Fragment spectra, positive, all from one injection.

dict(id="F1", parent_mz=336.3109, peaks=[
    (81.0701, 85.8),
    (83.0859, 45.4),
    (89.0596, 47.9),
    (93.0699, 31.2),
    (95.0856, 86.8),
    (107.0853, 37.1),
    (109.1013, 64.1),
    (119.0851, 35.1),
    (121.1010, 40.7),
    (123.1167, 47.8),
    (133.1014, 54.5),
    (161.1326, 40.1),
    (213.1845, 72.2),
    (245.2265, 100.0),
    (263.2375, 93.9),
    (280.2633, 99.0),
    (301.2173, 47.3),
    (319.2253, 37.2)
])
Likely formula C18H38O4 ([M+NH4]+, ion C18H42NO4+). (p = 0.74). Elutes at 10.5 min.
Assigned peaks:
161.1326 C12H17+ (C6H25NO4 lost)
133.1014 C10H13+
123.1167 C9H15+
121.1010 C9H13+
119.0851 C9H11+
109.1013 C8H13+
107.0853 C8H11+
95.0856 C7H11+
93.0699 C7H9+
83.0859 C6H11+
81.0701 C6H9+

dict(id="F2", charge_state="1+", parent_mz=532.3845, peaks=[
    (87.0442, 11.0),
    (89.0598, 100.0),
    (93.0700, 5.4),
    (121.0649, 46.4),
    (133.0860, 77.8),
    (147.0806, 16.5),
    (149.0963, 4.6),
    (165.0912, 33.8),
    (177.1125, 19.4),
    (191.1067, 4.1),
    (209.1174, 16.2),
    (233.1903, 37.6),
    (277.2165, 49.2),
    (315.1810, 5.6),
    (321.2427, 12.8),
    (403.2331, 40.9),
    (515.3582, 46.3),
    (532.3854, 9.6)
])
[M+NH4]+ of C28H50O8, probably CC(C)(C)CC(C)(C)c1ccc(OCCOCCOCCOCCOCCOCCOCCO)cc1. (p = 0.74). Elutes at 10.5 min.
Structure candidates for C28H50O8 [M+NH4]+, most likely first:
CC(C)(C)CC(C)(C)c1ccc(OCCOCCOCCOCCOCCOCCOCCO)cc1: 0.74
other: 0.26
Assigned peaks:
532.3854 precursor
515.3582 C28H51O8+ (NH3 lost)
403.2331 C20H35O8+ (*c1ccc(OCCOCCOCCOCCOCCOCCOCCO)cc1)
315.1810 C16H27O6+
277.2165 C18H29O2+ (*CCOCCOc1ccc(C(C)(C)CC(C)(C)C)cc1)
233.1903 C16H25O+ (*CCOc1ccc(C(C)(C)CC(C)(C)C)cc1)
209.1174 C12H17O3+
191.1067 C12H15O2+
165.0912 C10H13O2+
149.0963 C10H13O+
147.0806 C10H11O+
121.0649 C8H9O+
93.0700 C7H9+
87.0442 C4H7O2+

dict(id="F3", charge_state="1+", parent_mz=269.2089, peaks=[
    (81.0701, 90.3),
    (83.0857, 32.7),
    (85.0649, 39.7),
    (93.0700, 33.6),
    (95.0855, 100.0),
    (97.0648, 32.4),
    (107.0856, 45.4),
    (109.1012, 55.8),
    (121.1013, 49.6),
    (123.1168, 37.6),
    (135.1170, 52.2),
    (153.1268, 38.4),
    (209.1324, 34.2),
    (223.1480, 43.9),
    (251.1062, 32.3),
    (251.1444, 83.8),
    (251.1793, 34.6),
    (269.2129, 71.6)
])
Tentative composition C14H30NaO3+. This ion alone may not settle the call. Elutes at 10.5 min.

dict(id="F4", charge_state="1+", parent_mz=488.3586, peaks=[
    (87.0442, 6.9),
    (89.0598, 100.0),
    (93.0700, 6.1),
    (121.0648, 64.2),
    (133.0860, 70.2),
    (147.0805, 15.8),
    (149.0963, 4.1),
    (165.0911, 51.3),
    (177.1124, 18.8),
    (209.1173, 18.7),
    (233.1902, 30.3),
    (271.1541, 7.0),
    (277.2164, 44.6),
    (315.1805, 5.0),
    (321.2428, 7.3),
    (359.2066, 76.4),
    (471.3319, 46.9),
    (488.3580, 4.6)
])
[M+NH4]+ of C26H46O7, probably CC(C)(C)CC(C)(C)c1ccc(OCCOCCOCCOCCOCCOCCO)cc1. (p = 0.78). Elutes at 10.5 min.
Structure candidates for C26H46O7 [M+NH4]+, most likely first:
CC(C)(C)CC(C)(C)c1ccc(OCCOCCOCCOCCOCCOCCO)cc1: 0.78
other: 0.22
Assigned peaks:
488.3580 precursor
471.3319 C26H47O7+ (NH3 lost)
359.2066 C18H31O7+ (*c1ccc(OCCOCCOCCOCCOCCOCCO)cc1)
315.1805 C16H27O6+ (C10H23NO lost)
271.1541 C14H23O5+
233.1902 C16H25O+ (*CCOc1ccc(C(C)(C)CC(C)(C)C)cc1)
209.1173 C12H17O3+
165.0911 C10H13O2+
149.0963 C10H13O+
147.0805 C10H11O+
121.0648 C8H9O+
93.0700 C7H9+
87.0442 C4H7O2+

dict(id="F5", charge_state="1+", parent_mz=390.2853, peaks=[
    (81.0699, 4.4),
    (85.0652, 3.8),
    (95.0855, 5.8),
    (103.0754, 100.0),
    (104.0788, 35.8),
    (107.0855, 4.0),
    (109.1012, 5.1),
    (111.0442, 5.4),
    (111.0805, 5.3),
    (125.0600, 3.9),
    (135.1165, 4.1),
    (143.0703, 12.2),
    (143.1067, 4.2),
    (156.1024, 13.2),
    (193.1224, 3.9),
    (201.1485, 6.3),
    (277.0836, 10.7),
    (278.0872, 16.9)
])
Tentative composition C20H40NO6+. (p = 0.52). Elutes at 10.5 min.
Assigned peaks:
201.1485 C11H21O3+ (C9H19NO3 lost)
156.1024 C8H14NO2+
143.1067 C8H15O2+
143.0703 C7H11O3+
135.1165 C10H15+
111.0805 C7H11O+
111.0442 C6H7O2+
109.1012 C8H13+
107.0855 C8H11+
103.0754 C5H11O2+
95.0855 C7H11+
81.0699 C6H9+

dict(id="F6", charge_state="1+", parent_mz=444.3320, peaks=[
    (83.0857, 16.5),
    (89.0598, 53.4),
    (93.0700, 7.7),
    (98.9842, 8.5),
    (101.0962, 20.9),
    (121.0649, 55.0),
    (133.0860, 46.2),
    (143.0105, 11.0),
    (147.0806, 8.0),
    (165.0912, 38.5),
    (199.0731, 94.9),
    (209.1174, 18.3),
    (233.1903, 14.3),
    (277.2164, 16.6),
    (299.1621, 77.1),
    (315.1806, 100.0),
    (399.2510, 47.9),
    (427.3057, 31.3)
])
[M+NH4]+ of C24H42O6; a weak lead is CC(C)(C)CC(C)(C)c1ccc(OCCOCCOCCOCCOCCO)cc1 or something close to it. Likely class: Benzene and substituted derivatives. (p = 0.52). Elutes at 10.5 min.
Structure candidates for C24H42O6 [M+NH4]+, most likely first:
CC(C)(C)CC(C)(C)c1ccc(OCCOCCOCCOCCOCCO)cc1: 0.35
other: 0.65
Assigned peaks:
427.3057 C24H43O6+ (NH3 lost)
315.1806 C16H27O6+ (C8H19N lost)
233.1903 C16H25O+
209.1174 C12H17O3+
165.0912 C10H13O2+
147.0806 C10H11O+
121.0649 C8H9O+
101.0962 C6H13O+
93.0700 C7H9+
83.0857 C6H11+

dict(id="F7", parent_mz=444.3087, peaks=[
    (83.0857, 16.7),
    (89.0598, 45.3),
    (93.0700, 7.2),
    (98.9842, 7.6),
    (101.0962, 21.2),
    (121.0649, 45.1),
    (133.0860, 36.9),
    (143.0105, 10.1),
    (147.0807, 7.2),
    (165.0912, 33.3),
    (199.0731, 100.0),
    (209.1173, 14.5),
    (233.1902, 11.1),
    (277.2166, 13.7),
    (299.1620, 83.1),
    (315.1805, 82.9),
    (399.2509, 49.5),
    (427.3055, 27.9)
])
Tentative composition C20H47NO7P+. A better scan would help confirm this. (p = 0.81). Elutes at 10.5 min.
Assigned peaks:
399.2509 C18H40O7P+ (C2H7N lost)
299.1620 C12H28O6P+ (C8H19NO lost)
277.2166 C18H29O2+ (C2H18NO5P lost)
233.1902 C16H25O+
209.1173 C12H17O3+
199.0731 C6H16O5P+
165.0912 C10H13O2+
147.0807 C10H11O+
143.0105 C2H8O5P+
133.0860 C6H13O3+
121.0649 C8H9O+
101.0962 C6H13O+
98.9842 H4O4P+
93.0700 C7H9+
89.0598 C4H9O2+
83.0857 C6H11+

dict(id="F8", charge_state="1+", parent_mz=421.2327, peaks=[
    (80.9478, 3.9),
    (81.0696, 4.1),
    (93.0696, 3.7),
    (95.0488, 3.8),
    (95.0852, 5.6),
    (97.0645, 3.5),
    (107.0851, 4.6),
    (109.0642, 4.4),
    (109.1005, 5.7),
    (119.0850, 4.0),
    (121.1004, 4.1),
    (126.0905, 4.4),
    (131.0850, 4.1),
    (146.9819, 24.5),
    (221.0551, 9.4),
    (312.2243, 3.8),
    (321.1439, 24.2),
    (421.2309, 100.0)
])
[M+Na]+ of C18H39O7P, probably Tri(butoxyethyl)phosphate, CCCCOCCOP(=O)(OCCOCCCC)OCCOCCCC. (p = 0.79). Elutes at 10.5 min.
Structure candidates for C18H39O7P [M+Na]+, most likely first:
Tri(butoxyethyl)phosphate, CCCCOCCOP(=O)(OCCOCCCC)OCCOCCCC: 0.79
tris[2-(2-methylpropoxy)ethyl] phosphate, CC(C)COCCOP(=O)(OCCOCC(C)C)OCCOCC(C)C: 0.06
tris(6-hydroxyhexyl) phosphate, O=P(OCCCCCCO)(OCCCCCCO)OCCCCCCO: 0.04
other: 0.11
Assigned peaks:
421.2309 precursor
321.1439 C12H27NaO6P+ (C6H12O lost)
221.0551 C6H15NaO5P+
146.9819 C2H5NaO4P+
131.0850 C10H11+
121.1004 C9H13+
119.0850 C9H11+
109.1005 C8H13+
109.0642 C7H9O+
107.0851 C8H11+
97.0645 C6H9O+
95.0852 C7H11+
95.0488 C6H7O+
93.0696 C7H9+
81.0696 C6H9+

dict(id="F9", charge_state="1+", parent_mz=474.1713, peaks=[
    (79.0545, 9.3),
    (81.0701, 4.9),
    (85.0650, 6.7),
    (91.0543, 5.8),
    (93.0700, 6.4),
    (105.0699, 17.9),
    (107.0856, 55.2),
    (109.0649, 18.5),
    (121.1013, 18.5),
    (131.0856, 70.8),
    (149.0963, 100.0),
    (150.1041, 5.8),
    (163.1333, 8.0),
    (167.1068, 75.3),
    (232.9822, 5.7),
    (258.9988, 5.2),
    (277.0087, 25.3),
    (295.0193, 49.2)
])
Small ions: 167.1068 C10H15O2+, 163.1333 C8H19O3+, 149.0963 C10H13O+, 131.0856 C10H11+, 121.1013 C9H13+, 109.0649 C7H9O+, 107.0856 C8H11+, 105.0699 C8H9+, 93.0700 C7H9+, 91.0543 C7H7+, 85.0650 C5H9O+, 79.0545 C6H7+. Elutes at 10.5 min.

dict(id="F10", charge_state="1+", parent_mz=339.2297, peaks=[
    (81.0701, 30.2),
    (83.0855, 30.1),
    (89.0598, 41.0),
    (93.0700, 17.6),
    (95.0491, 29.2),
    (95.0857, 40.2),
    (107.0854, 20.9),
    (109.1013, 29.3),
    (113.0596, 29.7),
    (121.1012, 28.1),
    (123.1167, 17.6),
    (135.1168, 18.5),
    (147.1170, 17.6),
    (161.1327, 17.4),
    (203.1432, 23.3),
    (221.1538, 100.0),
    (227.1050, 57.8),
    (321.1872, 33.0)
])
Tentative composition C16H36O5P+. A better scan would help confirm this. (p = 0.86). Elutes at 10.5 min.
Assigned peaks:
227.1050 C8H20O5P+ (C8H16 lost)
221.1538 C14H21O2+ (C2H15O3P lost)
203.1432 C14H19O+ (C2H17O4P lost)
161.1327 C12H17+ (C4H19O5P lost)
147.1170 C11H15+ (C5H21O5P lost)
135.1168 C10H15+
123.1167 C9H15+
121.1012 C9H13+
113.0596 C6H9O2+
109.1013 C8H13+
107.0854 C8H11+
95.0857 C7H11+
95.0491 C6H7O+
93.0700 C7H9+
89.0598 C4H9O2+
83.0855 C6H11+
81.0701 C6H9+

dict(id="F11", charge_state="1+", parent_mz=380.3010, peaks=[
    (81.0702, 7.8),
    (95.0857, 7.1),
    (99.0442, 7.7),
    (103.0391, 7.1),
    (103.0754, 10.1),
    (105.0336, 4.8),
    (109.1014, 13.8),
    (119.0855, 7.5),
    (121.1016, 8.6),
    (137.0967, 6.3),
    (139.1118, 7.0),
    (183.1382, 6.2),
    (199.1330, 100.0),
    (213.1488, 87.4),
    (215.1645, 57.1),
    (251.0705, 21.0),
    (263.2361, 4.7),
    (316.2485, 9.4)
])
Likely formula C19H38O6 ([M+NH4]+, ion C19H42NO6+). Elutes at 10.5 min.

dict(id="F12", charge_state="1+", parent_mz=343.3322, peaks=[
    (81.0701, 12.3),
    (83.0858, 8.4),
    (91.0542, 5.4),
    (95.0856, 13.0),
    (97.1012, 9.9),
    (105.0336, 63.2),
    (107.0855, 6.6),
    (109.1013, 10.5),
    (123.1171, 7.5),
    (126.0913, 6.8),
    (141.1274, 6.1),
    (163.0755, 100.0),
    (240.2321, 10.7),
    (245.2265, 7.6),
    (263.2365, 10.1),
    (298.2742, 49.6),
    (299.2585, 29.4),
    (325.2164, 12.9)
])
Mass differences fit C2H7N to 298.2742. Small ions: 141.1274 C9H17O+, 126.0913 C7H12NO+, 123.1171 C9H15+, 109.1013 C8H13+, 107.0855 C8H11+, 97.1012 C7H13+, 95.0856 C7H11+, 91.0542 C7H7+, 83.0858 C6H11+, 81.0701 C6H9+. Tentative formulas, best first: C20H43N2O2+ (78% of fragment height). Elutes at 10.5 min.

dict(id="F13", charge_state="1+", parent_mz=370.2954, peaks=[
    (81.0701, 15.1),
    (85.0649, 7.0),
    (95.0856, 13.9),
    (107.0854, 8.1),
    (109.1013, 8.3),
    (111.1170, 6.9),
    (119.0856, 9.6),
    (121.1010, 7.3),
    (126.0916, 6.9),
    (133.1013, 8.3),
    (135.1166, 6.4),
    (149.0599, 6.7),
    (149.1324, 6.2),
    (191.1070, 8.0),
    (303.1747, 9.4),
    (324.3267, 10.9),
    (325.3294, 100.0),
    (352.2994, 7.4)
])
Likely formula C21H36O4 ([M+NH4]+, ion C21H40NO4+). Elutes at 10.5 min.

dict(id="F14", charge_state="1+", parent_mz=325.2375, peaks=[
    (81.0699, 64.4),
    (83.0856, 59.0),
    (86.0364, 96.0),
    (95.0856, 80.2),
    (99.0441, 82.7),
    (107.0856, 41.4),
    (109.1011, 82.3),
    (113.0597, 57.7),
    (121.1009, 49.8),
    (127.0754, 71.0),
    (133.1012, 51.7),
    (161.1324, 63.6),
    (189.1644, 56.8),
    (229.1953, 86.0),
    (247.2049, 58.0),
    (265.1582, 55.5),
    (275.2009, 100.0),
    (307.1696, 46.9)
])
Likely formula C19H32O4 ([M+H]+, ion C19H33O4+). (p = 0.82). Elutes at 10.6 min.
Assigned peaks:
275.2009 C18H27O2+ (CH6O2 lost)
247.2049 C17H27O+ (C2H6O3 lost)
229.1953 C17H25+ (C2H8O4 lost)
189.1644 C14H21+ (C5H12O4 lost)
161.1324 C12H17+ (C7H16O4 lost)
133.1012 C10H13+ (C9H20O4 lost)
127.0754 C7H11O2+ (C12H22O2 lost)
121.1009 C9H13+
113.0597 C6H9O2+
109.1011 C8H13+
107.0856 C8H11+
99.0441 C5H7O2+
95.0856 C7H11+
83.0856 C6H11+
81.0699 C6H9+

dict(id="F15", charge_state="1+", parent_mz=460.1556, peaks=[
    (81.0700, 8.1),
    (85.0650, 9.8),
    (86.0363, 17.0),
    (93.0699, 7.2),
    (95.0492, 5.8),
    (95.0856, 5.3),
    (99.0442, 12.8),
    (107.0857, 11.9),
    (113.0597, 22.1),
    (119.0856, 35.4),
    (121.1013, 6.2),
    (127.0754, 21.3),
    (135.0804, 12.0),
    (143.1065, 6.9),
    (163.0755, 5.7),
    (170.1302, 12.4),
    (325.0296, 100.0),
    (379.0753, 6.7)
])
Small ions: 143.1065 C8H15O2+, 135.0804 C9H11O+, 127.0754 C7H11O2+, 121.1013 C9H13+, 119.0856 C9H11+, 113.0597 C6H9O2+, 107.0857 C8H11+, 99.0442 C5H7O2+, 95.0856 C7H11+, 95.0492 C6H7O+, 93.0699 C7H9+, 85.0650 C5H9O+, 81.0700 C6H9+. Elutes at 10.6 min.

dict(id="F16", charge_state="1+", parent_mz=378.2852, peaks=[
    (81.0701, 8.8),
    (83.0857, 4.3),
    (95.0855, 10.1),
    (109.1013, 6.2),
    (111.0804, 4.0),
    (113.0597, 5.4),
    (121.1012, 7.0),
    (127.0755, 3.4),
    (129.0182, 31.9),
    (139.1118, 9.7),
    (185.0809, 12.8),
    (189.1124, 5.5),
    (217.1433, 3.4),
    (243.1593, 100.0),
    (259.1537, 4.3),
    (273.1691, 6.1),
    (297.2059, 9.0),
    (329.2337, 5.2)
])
Small ions: 139.1118 C9H15O+, 129.0182 C5H5O4+, 121.1012 C9H13+, 113.0597 C6H9O2+, 109.1013 C8H13+, 95.0855 C7H11+, 81.0701 C6H9+. Elutes at 10.6 min.

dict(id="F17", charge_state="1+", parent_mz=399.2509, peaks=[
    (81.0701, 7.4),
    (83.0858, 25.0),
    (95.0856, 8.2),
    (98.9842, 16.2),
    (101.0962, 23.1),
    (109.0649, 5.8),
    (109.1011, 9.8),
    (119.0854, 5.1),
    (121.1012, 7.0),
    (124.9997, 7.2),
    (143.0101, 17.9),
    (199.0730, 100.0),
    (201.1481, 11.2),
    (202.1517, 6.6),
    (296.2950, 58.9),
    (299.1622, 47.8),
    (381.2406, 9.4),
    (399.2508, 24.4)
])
[M+H]+ of C18H39O7P, probably Tri(butoxyethyl)phosphate, CCCCOCCOP(=O)(OCCOCCCC)OCCOCCCC. (p = 0.89). Elutes at 10.6 min.
Structure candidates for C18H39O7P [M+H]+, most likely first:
Tri(butoxyethyl)phosphate, CCCCOCCOP(=O)(OCCOCCCC)OCCOCCCC: 0.89
other: 0.11
Assigned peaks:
399.2508 precursor
381.2406 C18H38O6P+ (H2O lost)
299.1622 C12H28O6P+ (*OP(=O)(OCCOCCCC)OCCOCCCC)
201.1481 C11H21O3+ (C7H19O4P lost)
199.0730 C6H16O5P+
143.0101 C2H8O5P+
124.9997 C2H6O4P+
121.1012 C9H13+
119.0854 C9H11+
109.1011 C8H13+
109.0649 C7H9O+
101.0962 C6H13O+ (*CCOCCCC)
98.9842 H4O4P+
95.0856 C7H11+
83.0858 C6H11+
81.0701 C6H9+

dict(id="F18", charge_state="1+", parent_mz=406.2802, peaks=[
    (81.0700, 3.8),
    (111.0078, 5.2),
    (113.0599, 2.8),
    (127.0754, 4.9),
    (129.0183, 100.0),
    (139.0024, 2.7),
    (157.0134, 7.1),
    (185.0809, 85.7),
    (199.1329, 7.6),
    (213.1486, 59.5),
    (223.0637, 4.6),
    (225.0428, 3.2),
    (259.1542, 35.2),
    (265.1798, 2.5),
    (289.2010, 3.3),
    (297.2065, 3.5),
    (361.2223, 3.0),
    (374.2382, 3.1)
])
[M+NH4]+ of C20H36O7; a weak lead is CCCCCCOC(=O)C(O)(CC(=O)OCCCC)CC(=O)OCCCC or something close to it. (p = 0.53). Elutes at 10.6 min.
Structure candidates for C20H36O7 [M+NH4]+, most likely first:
CCCCCCOC(=O)C(O)(CC(=O)OCCCC)CC(=O)OCCCC: 0.18
CCCCCCOC(=O)CC(O)(CC(=O)OCCCC)C(=O)OCCCC (in silico): 0.04
other: 0.78
Assigned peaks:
259.1542 C13H23O5+ (C7H17NO2 lost)
213.1486 C12H21O3+ (C8H19NO4 lost)
199.1329 C11H19O3+
185.0809 C9H13O4+
157.0134 C6H5O5+
129.0183 C5H5O4+
127.0754 C7H11O2+
111.0078 C5H3O3+

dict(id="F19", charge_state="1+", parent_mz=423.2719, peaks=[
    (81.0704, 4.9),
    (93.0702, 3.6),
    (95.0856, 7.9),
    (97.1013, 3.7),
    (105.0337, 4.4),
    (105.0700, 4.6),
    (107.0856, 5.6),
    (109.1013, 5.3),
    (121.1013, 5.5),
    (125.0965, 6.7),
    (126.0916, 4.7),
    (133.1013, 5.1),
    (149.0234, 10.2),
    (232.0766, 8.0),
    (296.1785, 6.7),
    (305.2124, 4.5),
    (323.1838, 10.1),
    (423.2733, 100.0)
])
Small ions: 133.1013 C10H13+, 126.0916 C7H12NO+, 125.0965 C8H13O+, 121.1013 C9H13+, 109.1013 C8H13+, 107.0856 C8H11+, 105.0700 C8H9+, 97.1013 C7H13+, 95.0856 C7H11+, 93.0702 C7H9+, 81.0704 C6H9+. Elutes at 10.6 min.

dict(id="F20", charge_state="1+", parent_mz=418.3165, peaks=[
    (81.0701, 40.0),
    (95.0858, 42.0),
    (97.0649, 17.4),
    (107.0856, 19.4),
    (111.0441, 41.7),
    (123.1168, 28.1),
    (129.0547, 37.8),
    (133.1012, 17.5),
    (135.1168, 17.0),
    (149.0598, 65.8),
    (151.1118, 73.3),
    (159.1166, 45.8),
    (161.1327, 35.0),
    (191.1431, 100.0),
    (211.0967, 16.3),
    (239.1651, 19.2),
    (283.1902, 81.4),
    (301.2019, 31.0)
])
Tentative composition C22H44NO6+. This ion alone may not settle the call. (p = 0.67). Elutes at 10.6 min.
Assigned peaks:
301.2019 C16H29O5+ (C6H15NO lost)
211.0967 C11H15O4+
191.1431 C13H19O+
161.1327 C12H17+
159.1166 C12H15+
151.1118 C10H15O+
149.0598 C9H9O2+
135.1168 C10H15+
133.1012 C10H13+
129.0547 C6H9O3+
123.1168 C9H15+
111.0441 C6H7O2+
107.0856 C8H11+
97.0649 C6H9O+
95.0858 C7H11+
81.0701 C6H9+

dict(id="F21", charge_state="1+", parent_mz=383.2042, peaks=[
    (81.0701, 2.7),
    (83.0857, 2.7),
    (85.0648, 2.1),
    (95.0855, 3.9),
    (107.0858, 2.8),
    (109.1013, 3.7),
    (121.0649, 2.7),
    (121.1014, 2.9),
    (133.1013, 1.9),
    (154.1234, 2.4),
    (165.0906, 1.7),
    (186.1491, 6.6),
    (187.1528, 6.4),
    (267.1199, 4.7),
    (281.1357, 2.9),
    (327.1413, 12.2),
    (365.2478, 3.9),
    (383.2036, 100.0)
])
[M+Na]+ of C18H32O7, probably Tributyl citrate, CCCCOC(=O)CC(O)(CC(=O)OCCCC)C(=O)OCCCC. This ion alone may not settle the call. (p = 0.71). Elutes at 10.6 min.
Assigned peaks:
383.2036 precursor
327.1413 C14H24NaO7+ (C4H8 lost)
281.1357 C13H22NaO5+ (C5H10O2 lost)
267.1199 C12H20NaO5+ (C6H12O2 lost)
165.0906 C10H13O2+
133.1013 C10H13+
121.1014 C9H13+
121.0649 C8H9O+
109.1013 C8H13+
107.0858 C8H11+
95.0855 C7H11+
85.0648 C5H9O+
83.0857 C6H11+
81.0701 C6H9+

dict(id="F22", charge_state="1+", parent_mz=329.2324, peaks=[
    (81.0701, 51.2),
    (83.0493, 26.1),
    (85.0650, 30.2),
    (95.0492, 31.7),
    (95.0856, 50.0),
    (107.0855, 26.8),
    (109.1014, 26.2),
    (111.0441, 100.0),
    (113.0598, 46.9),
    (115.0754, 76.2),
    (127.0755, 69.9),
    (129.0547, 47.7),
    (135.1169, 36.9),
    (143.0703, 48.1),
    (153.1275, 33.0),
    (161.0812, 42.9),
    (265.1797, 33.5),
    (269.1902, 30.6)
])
Likely formula C18H32O5 ([M+H]+, ion C18H33O5+). (p = 0.81). Elutes at 10.6 min.
Assigned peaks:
265.1797 C16H25O3+ (C2H8O2 lost)
161.0812 C7H13O4+ (C11H20O lost)
153.1275 C10H17O+ (C8H16O4 lost)
143.0703 C7H11O3+ (C11H22O2 lost)
135.1169 C10H15+ (C8H18O5 lost)
129.0547 C6H9O3+
127.0755 C7H11O2+
115.0754 C6H11O2+
113.0598 C6H9O2+
111.0441 C6H7O2+
109.1014 C8H13+
107.0855 C8H11+
95.0856 C7H11+
95.0492 C6H7O+
85.0650 C5H9O+
83.0493 C5H7O+
81.0701 C6H9+

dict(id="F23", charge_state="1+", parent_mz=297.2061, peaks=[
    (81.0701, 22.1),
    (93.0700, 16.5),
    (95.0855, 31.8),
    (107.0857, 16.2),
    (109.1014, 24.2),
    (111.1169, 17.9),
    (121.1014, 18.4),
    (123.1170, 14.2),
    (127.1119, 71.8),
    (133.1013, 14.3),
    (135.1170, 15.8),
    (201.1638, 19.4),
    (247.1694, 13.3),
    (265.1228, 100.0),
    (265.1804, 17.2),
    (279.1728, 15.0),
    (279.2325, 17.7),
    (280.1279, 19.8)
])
Tentative composition C17H29O4+. (p = 0.84). Elutes at 10.6 min.
Assigned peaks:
265.1804 C16H25O3+ (CH4O lost)
247.1694 C16H23O2+ (CH6O2 lost)
201.1638 C15H21+ (C2H8O4 lost)
135.1170 C10H15+ (C7H14O4 lost)
133.1013 C10H13+ (C7H16O4 lost)
127.1119 C8H15O+ (C9H14O3 lost)
123.1170 C9H15+ (C8H14O4 lost)
121.1014 C9H13+ (C8H16O4 lost)
111.1169 C8H15+ (C9H14O4 lost)
109.1014 C8H13+ (C9H16O4 lost)
107.0857 C8H11+ (C9H18O4 lost)
95.0855 C7H11+
93.0700 C7H9+
81.0701 C6H9+

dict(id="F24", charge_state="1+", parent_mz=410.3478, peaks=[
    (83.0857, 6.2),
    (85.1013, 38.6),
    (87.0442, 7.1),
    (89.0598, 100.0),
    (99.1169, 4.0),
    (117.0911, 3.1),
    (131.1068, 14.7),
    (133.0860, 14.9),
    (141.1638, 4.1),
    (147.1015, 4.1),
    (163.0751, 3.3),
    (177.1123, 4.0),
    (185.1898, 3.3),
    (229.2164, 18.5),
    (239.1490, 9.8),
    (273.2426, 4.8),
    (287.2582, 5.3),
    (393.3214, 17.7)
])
[M+NH4]+ of C21H44O6; a weak lead is 2-[2-[2-[2-(2-undecoxyethoxy)ethoxy]ethoxy]ethoxy]ethanol, CCCCCCCCCCCOCCOCCOCCOCCOCCO or something close to it. (p = 0.51). Elutes at 10.6 min.
Assigned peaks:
393.3214 C21H45O6+ (NH3 lost)
239.1490 C10H23O6+ (C11H25N lost)
147.1015 C7H15O3+
141.1638 C10H21+
131.1068 C7H15O2+
99.1169 C7H15+
87.0442 C4H7O2+
85.1013 C6H13+
83.0857 C6H11+

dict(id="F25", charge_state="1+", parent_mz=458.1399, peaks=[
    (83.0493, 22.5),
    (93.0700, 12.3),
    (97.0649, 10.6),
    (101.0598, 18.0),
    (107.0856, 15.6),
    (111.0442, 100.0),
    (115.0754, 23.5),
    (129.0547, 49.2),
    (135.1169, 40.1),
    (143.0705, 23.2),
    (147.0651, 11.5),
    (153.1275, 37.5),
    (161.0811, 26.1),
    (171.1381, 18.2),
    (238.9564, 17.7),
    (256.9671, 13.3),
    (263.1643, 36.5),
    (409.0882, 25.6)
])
Small ions: 171.1381 C10H19O2+, 161.0811 C7H13O4+, 153.1275 C10H17O+, 143.0705 C7H11O3+, 135.1169 C10H15+, 129.0547 C6H9O3+, 115.0754 C6H11O2+, 111.0442 C6H7O2+, 107.0856 C8H11+, 101.0598 C5H9O2+, 97.0649 C6H9O+, 93.0700 C7H9+, 83.0493 C5H7O+. Elutes at 10.6 min.

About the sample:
Source given for the study: environmental samples
MS platform: Q Exactive
Study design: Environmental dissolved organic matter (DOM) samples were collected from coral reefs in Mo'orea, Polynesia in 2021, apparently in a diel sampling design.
Setting: coral reef
Material: reef water dissolved organic matter
Title: Moorea2021 Diel PearlJam Recharge
Repository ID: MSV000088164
